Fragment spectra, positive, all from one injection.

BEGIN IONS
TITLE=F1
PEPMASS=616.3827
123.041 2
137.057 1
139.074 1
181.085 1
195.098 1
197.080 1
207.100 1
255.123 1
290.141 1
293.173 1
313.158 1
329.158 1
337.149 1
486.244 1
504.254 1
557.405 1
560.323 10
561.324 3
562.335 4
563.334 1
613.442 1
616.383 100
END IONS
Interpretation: Tentative formulas, best first: C33H55NNaO8+ (score 0.10, explains 89%). Observed at 383 s.

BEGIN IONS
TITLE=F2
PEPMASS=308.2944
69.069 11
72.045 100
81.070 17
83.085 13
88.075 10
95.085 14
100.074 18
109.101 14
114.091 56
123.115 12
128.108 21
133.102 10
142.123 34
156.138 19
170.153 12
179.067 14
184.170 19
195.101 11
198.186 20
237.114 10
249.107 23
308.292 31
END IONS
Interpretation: Tentatively the lipid FA 18:2 amide of dimethylamine (C20H37NO, [M+H]+). Observed at 372 s.

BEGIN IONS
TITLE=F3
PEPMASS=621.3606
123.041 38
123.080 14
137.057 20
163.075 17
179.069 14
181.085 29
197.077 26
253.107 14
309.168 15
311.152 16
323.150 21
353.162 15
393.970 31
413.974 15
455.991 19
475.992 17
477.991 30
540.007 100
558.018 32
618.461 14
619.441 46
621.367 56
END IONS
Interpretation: Ion formula probably C34H53O10+. The call may need more than this one scan. Much of the strong signal is not assigned to this ion. Observed at 378 s.

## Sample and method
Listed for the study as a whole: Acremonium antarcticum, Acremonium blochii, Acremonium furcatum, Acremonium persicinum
Instrument: impact HD
Preparation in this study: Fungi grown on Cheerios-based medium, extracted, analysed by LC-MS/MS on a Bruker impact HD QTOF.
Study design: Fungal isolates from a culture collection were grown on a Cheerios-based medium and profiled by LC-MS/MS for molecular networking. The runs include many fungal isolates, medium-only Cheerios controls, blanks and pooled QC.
Method: LC-MS/MS, Bruker impact HD
Medium: Cheerios-based medium
Project: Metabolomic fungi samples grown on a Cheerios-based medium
